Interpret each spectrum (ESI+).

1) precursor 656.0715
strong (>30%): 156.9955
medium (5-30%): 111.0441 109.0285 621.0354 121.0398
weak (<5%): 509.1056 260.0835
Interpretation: Neutral losses: H2O + NH3 to 621.0354. Fragments with one fitting formula: 111.0441 C6H7O2+, 109.0285 C6H5O2+. No confident formula. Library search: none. Elutes at 9.0 min.

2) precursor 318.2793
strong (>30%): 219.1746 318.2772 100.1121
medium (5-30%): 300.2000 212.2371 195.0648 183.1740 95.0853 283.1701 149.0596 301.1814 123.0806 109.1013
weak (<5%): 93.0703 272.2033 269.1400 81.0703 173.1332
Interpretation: Tentative formulas, best first: C21H36NO+ (score 0.94, explains 59%). Top candidate: [M+H]+ of C21H35NO. If C21H36NO+: fragments: 219.1746 C15H23O+, 212.2371 C14H30N+, 183.1740 C12H23O+, 173.1332 C13H17+, 123.0806 C8H11O+, 109.1013 C8H13+, 100.1121 C6H14N+, 95.0853 C7H11+, 93.0703 C7H9+, 81.0703 C6H9+. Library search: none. Elutes at 9.1 min.

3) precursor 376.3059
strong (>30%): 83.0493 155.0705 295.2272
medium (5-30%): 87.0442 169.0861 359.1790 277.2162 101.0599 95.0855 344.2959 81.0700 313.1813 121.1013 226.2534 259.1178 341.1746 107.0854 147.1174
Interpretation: Best ion formula, uncertain: C20H42NO5+. Elutes at 9.2 min.
Peak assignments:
- 295.2272: C18H31O3+ (loss of C2H11NO2)
- 277.2162: C18H29O2+ (loss of C2H13NO3)
- 226.2534: C15H32N+
- 169.0861: C9H13O3+
- 155.0705: C8H11O3+
- 147.1174: C11H15+
- 121.1013: C9H13+
- 107.0854: C8H11+
- 101.0599: C5H9O2+
- 95.0855: C7H11+
- 87.0442: C4H7O2+
- 83.0493: C5H7O+
- 81.0700: C6H9+

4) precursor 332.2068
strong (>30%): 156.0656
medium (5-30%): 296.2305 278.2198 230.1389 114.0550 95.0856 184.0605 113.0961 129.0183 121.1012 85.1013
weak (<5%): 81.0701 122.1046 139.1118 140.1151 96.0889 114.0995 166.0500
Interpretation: Likely formula C16H29NO6 ([M+H]+, ion C16H30NO6+). Elutes at 9.2 min.
Peak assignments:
- 230.1389: C11H20NO4+
- 156.0656: C7H10NO3+
- 139.1118: C9H15O+
- 129.0183: C5H5O4+
- 121.1012: C9H13+
- 114.0550: C5H8NO2+
- 113.0961: C7H13O+
- 95.0856: C7H11+
- 85.1013: C6H13+
- 81.0701: C6H9+

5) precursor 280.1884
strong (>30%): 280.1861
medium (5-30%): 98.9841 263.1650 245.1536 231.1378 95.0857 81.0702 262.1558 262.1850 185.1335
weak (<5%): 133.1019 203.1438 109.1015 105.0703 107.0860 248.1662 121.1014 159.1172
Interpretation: Fragments with one fitting formula: 109.1015 C8H13+, 95.0857 C7H11+, 81.0702 C6H9+. No confident formula. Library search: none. Elutes at 9.2 min.

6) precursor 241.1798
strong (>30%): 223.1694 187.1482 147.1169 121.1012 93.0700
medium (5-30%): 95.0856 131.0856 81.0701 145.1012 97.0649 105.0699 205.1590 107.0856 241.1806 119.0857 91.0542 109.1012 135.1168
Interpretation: A weak lead: FA 14:2;O, C14H24O3, [M+H]+. Elutes at 9.2 min.
Peak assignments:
- 241.1806: C14H25O3+ (precursor)
- 223.1694: C14H23O2+ (loss of H2O)
- 205.1590: C14H21O+ (loss of 2 H2O)
- 187.1482: C14H19+ (loss of 3 H2O)
- 147.1169: C11H15+ (loss of C3H10O3)
- 145.1012: C11H13+ (loss of C3H12O3)
- 135.1168: C10H15+
- 131.0856: C10H11+
- 121.1012: C9H13+
- 119.0857: C9H11+
- 109.1012: C8H13+
- 107.0856: C8H11+
- 105.0699: C8H9+
- 97.0649: C6H9O+
- 95.0856: C7H11+
- 93.0700: C7H9+
- 91.0542: C7H7+
- 81.0701: C6H9+

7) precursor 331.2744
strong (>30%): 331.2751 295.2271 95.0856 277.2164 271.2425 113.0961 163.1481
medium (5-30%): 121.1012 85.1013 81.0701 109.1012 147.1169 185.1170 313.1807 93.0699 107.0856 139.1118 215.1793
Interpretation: Best ion formula, uncertain: C21H35N2O+. This ion alone may not settle the call. Elutes at 9.3 min.
Peak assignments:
- 331.2751: C21H35N2O+ (precursor)
- 271.2425: C20H31+ (loss of CH4N2O)
- 215.1793: C16H23+
- 163.1481: C12H19+
- 147.1169: C11H15+
- 139.1118: C9H15O+
- 121.1012: C9H13+
- 113.0961: C7H13O+
- 109.1012: C8H13+
- 107.0856: C8H11+
- 95.0856: C7H11+
- 93.0699: C7H9+
- 85.1013: C6H13+
- 81.0701: C6H9+

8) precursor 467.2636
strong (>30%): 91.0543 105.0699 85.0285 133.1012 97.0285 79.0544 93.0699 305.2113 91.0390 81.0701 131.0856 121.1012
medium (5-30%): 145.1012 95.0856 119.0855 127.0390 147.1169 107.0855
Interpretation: Probably MGMG 16:4, C25H40O9, as [M+H-H2O]+. Elutes at 9.3 min.
Peak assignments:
- 305.2113: C19H29O3+
- 147.1169: C11H15+
- 145.1012: C11H13+
- 133.1012: C10H13+
- 131.0856: C10H11+
- 127.0390: C6H7O3+
- 121.1012: C9H13+
- 119.0855: C9H11+
- 107.0855: C8H11+
- 105.0699: C8H9+
- 97.0285: C5H5O2+
- 95.0856: C7H11+
- 93.0699: C7H9+
- 91.0543: C7H7+
- 91.0390: C3H7O3+
- 85.0285: C4H5O2+
- 81.0701: C6H9+
- 79.0544: C6H7+

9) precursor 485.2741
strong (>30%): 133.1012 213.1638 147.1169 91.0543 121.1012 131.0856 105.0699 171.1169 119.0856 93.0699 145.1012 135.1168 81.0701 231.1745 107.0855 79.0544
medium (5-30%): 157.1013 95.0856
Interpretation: A weak lead: MGMG 16:4, C25H40O9, [M+H]+. Elutes at 9.3 min.
Peak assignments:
- 231.1745: C16H23O+
- 213.1638: C16H21+
- 171.1169: C13H15+
- 157.1013: C12H13+
- 147.1169: C11H15+
- 145.1012: C11H13+
- 135.1168: C10H15+
- 133.1012: C10H13+
- 131.0856: C10H11+
- 121.1012: C9H13+
- 119.0856: C9H11+
- 107.0855: C8H11+
- 105.0699: C8H9+
- 95.0856: C7H11+
- 93.0699: C7H9+
- 91.0543: C7H7+
- 81.0701: C6H9+
- 79.0544: C6H7+

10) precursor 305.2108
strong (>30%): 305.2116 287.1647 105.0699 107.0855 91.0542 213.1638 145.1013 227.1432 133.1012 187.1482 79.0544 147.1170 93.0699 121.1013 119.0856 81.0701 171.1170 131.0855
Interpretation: The ion is C19H29O3+. Elutes at 9.3 min.
Peak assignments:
- 305.2116: C19H29O3+ (precursor)
- 227.1432: C16H19O+ (loss of C3H10O2)
- 213.1638: C16H21+ (loss of C3H8O3)
- 187.1482: C14H19+
- 171.1170: C13H15+
- 147.1170: C11H15+
- 145.1013: C11H13+
- 133.1012: C10H13+
- 131.0855: C10H11+
- 121.1013: C9H13+
- 119.0856: C9H11+
- 107.0855: C8H11+
- 105.0699: C8H9+
- 93.0699: C7H9+
- 91.0542: C7H7+
- 81.0701: C6H9+
- 79.0544: C6H7+

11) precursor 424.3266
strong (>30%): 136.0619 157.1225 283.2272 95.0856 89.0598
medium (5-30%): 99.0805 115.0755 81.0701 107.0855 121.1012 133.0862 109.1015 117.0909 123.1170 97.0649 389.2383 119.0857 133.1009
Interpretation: Likely formula C21H42O7 ([M+NH4]+, ion C21H46NO7+). A better scan would help confirm this. Elutes at 9.4 min.
Peak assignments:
- 157.1225: C9H17O2+
- 133.1009: C10H13+
- 133.0862: C6H13O3+
- 123.1170: C9H15+
- 121.1012: C9H13+
- 119.0857: C9H11+
- 117.0909: C6H13O2+
- 115.0755: C6H11O2+
- 109.1015: C8H13+
- 107.0855: C8H11+
- 99.0805: C6H11O+
- 97.0649: C6H9O+
- 95.0856: C7H11+
- 89.0598: C4H9O2+
- 81.0701: C6H9+
Chance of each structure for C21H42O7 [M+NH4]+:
- C=CCOCC(C)OCC(C)OCC(C)OCC(C)OCC(C)OCC(C)O, p=26%
- C=CCOCCCOCCCOCCCOCCCOCCCOCCCO (in silico), p=3%
- not listed, p=71%

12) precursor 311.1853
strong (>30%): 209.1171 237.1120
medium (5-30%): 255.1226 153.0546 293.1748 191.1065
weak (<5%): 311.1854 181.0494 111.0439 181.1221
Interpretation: Best ion formula, uncertain: C17H27O5+. Elutes at 9.4 min.
Peak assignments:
- 311.1854: C17H27O5+ (precursor)
- 293.1748: C17H25O4+ (loss of H2O)
- 255.1226: C13H19O5+ (loss of C4H8)
- 237.1120: C13H17O4+ (loss of C4H10O)
- 209.1171: C12H17O3+
- 191.1065: C12H15O2+
- 181.0494: C9H9O4+
- 153.0546: C8H9O3+
- 111.0439: C6H7O2+

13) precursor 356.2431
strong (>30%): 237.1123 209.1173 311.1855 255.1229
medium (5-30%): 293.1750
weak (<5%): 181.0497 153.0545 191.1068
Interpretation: Likely formula C19H30O5 ([M+NH4]+, ion C19H34NO5+). Elutes at 9.4 min.
Peak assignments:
- 311.1855: C17H27O5+ (loss of C2H7N)
- 293.1750: C17H25O4+ (loss of C2H9NO)
- 255.1229: C13H19O5+
- 209.1173: C12H17O3+

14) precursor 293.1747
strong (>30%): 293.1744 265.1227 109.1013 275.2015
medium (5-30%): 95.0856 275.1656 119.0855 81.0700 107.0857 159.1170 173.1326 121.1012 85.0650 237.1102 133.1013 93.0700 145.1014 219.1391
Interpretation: The ion is C17H25O4+. Elutes at 9.4 min.
Peak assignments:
- 293.1744: C17H25O4+ (precursor)
- 173.1326: C13H17+
- 159.1170: C12H15+
- 145.1014: C11H13+
- 133.1013: C10H13+
- 121.1012: C9H13+
- 119.0855: C9H11+
- 109.1013: C8H13+
- 107.0857: C8H11+
- 95.0856: C7H11+
- 93.0700: C7H9+
- 85.0650: C5H9O+
- 81.0700: C6H9+

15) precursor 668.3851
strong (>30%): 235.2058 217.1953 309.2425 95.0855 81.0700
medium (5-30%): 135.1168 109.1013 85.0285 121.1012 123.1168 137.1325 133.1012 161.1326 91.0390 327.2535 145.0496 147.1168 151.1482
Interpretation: Best ion formula, uncertain: C31H58NO14+. Elutes at 9.4 min.
Peak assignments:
- 327.2535: C19H35O4+
- 309.2425: C19H33O3+
- 235.2058: C16H27O+
- 217.1953: C16H25+
- 161.1326: C12H17+
- 151.1482: C11H19+
- 147.1168: C11H15+
- 145.0496: C6H9O4+
- 137.1325: C10H17+
- 135.1168: C10H15+
- 133.1012: C10H13+
- 123.1168: C9H15+
- 121.1012: C9H13+
- 109.1013: C8H13+
- 95.0855: C7H11+
- 91.0390: C3H7O3+
- 85.0285: C4H5O2+
- 81.0700: C6H9+

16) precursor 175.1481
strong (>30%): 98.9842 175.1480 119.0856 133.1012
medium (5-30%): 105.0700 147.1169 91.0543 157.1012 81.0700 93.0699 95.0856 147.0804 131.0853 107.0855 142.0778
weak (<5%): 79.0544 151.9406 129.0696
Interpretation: The ion is C13H19+. Elutes at 9.4 min.
Peak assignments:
- 175.1480: C13H19+ (precursor)
- 147.1169: C11H15+ (loss of C2H4)
- 133.1012: C10H13+ (loss of C3H6)
- 131.0853: C10H11+ (loss of C3H8)
- 119.0856: C9H11+ (loss of C4H8)
- 107.0855: C8H11+ (loss of C5H8)
- 105.0700: C8H9+ (loss of C5H10)
- 95.0856: C7H11+ (loss of C6H8)
- 93.0699: C7H9+ (loss of C6H10)
- 91.0543: C7H7+ (loss of C6H12)
- 81.0700: C6H9+ (loss of C7H10)
- 79.0544: C6H7+ (loss of C7H12)
Chance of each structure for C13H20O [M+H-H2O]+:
- Ionone, CC(=O)C=CC1C(C)=CCCC1(C)C, p=10%
- 2,4,7-Tridecatrienal, CCCCCC=CCC=CC=CC=O, p=6%
- CCC=CC=CC=CC=CC(O)CC (in silico), p=4%
- 6-prop-1-en-2-yl-2,3,4,4a,5,6,7,8-octahydronaphthalen-2-ol, C=C(C)C1CCC2=CC(O)CCC2C1, p=4%
- C=CC=CCC(O)C=CC=CCCC (in silico), p=3%
- not listed, p=73%

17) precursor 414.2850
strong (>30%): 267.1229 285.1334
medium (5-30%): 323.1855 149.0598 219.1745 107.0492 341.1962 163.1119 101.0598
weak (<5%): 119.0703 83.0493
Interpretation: The ion is C22H40NO6+. Much of the strong signal is not assigned to this ion. Elutes at 9.4 min.

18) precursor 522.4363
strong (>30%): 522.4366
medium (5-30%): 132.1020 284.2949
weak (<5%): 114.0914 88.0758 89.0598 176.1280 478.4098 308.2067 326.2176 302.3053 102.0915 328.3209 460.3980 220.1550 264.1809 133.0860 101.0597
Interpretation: Best ion formula, uncertain: C28H60NO7+. This ion alone may not settle the call. Elutes at 9.4 min.
Peak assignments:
- 522.4366: C28H60NO7+ (precursor)
- 478.4098: C26H56NO6+ (loss of C2H4O)
- 328.3209: C20H42NO2+
- 326.2176: C14H32NO7+
- 308.2067: C14H30NO6+
- 302.3053: C18H40NO2+
- 284.2949: C18H38NO+
- 264.1809: C12H26NO5+
- 220.1550: C10H22NO4+
- 176.1280: C8H18NO3+
- 132.1020: C6H14NO2+
- 114.0914: C6H12NO+
- 102.0915: C5H12NO+
- 101.0597: C5H9O2+
- 88.0758: C4H10NO+

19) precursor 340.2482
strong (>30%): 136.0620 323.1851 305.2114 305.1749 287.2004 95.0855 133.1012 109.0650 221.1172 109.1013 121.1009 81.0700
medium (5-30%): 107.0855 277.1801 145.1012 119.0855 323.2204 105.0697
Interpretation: Best ion formula, uncertain: C19H34NO4+. Elutes at 9.5 min.
Peak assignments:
- 305.2114: C19H29O3+ (loss of H2O + NH3)
- 287.2004: C19H27O2+ (loss of 2 H2O + NH3)
- 277.1801: C17H25O3+ (loss of C2H9NO)
- 145.1012: C11H13+
- 133.1012: C10H13+
- 121.1009: C9H13+
- 119.0855: C9H11+
- 109.1013: C8H13+
- 109.0650: C7H9O+
- 107.0855: C8H11+
- 105.0697: C8H9+
- 95.0855: C7H11+
- 81.0700: C6H9+

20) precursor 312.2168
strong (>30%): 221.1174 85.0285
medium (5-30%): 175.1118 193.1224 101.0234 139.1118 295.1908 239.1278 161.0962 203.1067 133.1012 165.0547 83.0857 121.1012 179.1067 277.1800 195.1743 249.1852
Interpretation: Likely formula C17H26O4 ([M+NH4]+, ion C17H30NO4+). Elutes at 9.5 min.
Peak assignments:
- 295.1908: C17H27O4+ (loss of NH3)
- 277.1800: C17H25O3+ (loss of H2O + NH3)
- 249.1852: C16H25O2+ (loss of CH5NO2)
- 239.1278: C13H19O4+ (loss of C4H11N)
- 195.1743: C13H23O+
- 193.1224: C12H17O2+
- 179.1067: C11H15O2+
- 165.0547: C9H9O3+
- 161.0962: C11H13O+
- 139.1118: C9H15O+
- 133.1012: C10H13+
- 121.1012: C9H13+
- 101.0234: C4H5O3+
- 85.0285: C4H5O2+
- 83.0857: C6H11+

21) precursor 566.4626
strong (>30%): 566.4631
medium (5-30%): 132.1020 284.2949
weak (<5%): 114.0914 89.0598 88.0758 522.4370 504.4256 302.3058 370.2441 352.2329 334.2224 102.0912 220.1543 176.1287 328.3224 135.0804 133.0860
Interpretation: Best ion formula, uncertain: C30H64NO8+. This ion alone may not settle the call. Elutes at 9.5 min.
Peak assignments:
- 566.4631: C30H64NO8+ (precursor)
- 522.4370: C28H60NO7+ (loss of C2H4O)
- 504.4256: C28H58NO6+ (loss of C2H6O2)
- 370.2441: C16H36NO8+
- 352.2329: C16H34NO7+
- 302.3058: C18H40NO2+
- 284.2949: C18H38NO+
- 220.1543: C10H22NO4+
- 176.1287: C8H18NO3+
- 135.0804: C9H11O+
- 132.1020: C6H14NO2+
- 114.0914: C6H12NO+
- 102.0912: C5H12NO+
- 88.0758: C4H10NO+

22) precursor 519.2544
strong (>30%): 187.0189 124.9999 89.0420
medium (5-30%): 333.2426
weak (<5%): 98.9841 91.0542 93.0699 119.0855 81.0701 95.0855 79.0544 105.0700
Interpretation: Best ion formula, uncertain: C25H44O7PS+. Elutes at 9.5 min.
Peak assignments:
- 333.2426: C21H33O3+
- 124.9999: C2H6O4P+
- 89.0420: C4H9S+

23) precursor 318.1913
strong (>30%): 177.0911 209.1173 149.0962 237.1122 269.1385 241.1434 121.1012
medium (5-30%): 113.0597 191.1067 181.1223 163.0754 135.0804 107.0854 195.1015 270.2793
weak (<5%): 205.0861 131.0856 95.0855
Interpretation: Likely formula C15H24O6 ([M+NH4]+, ion C15H28NO6+). Elutes at 9.6 min.
Peak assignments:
- 269.1385: C14H21O5+ (loss of CH7NO)
- 241.1434: C13H21O4+ (loss of C2H7NO2)
- 237.1122: C13H17O4+ (loss of C2H11NO2)
- 209.1173: C12H17O3+
- 205.0861: C12H13O3+
- 191.1067: C12H15O2+
- 181.1223: C11H17O2+
- 163.0754: C10H11O2+
- 149.0962: C10H13O+
- 135.0804: C9H11O+
- 131.0856: C10H11+
- 121.1012: C9H13+
- 113.0597: C6H9O2+
- 107.0854: C8H11+
- 95.0855: C7H11+

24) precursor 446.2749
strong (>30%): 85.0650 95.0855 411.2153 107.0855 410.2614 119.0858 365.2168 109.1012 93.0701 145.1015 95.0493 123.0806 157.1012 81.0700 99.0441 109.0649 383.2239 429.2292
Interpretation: Likely formula C22H36O8 ([M+NH4]+, ion C22H40NO8+). Elutes at 9.6 min.
Peak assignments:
- 365.2168: C17H33O8+ (loss of C5H7N)
- 157.1012: C12H13+
- 145.1015: C11H13+
- 123.0806: C8H11O+
- 119.0858: C9H11+
- 109.1012: C8H13+
- 109.0649: C7H9O+
- 107.0855: C8H11+
- 99.0441: C5H7O2+
- 95.0855: C7H11+
- 95.0493: C6H7O+
- 93.0701: C7H9+
- 85.0650: C5H9O+
- 81.0700: C6H9+

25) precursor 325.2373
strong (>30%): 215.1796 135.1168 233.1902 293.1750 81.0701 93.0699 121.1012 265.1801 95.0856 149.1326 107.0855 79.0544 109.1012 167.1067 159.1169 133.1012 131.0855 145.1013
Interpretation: Probably MG 16:3, C19H32O4, as [M+H]+. Elutes at 9.6 min.
Peak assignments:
- 265.1801: C16H25O3+ (loss of C3H8O)
- 233.1902: C16H25O+ (loss of C3H8O3)
- 215.1796: C16H23+
- 167.1067: C10H15O2+
- 159.1169: C12H15+
- 149.1326: C11H17+
- 145.1013: C11H13+
- 135.1168: C10H15+
- 133.1012: C10H13+
- 131.0855: C10H11+
- 121.1012: C9H13+
- 109.1012: C8H13+
- 107.0855: C8H11+
- 95.0856: C7H11+
- 93.0699: C7H9+
- 81.0701: C6H9+
- 79.0544: C6H7+

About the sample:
Source given for the study: environmental samples
Acquired on: Q Exactive
Study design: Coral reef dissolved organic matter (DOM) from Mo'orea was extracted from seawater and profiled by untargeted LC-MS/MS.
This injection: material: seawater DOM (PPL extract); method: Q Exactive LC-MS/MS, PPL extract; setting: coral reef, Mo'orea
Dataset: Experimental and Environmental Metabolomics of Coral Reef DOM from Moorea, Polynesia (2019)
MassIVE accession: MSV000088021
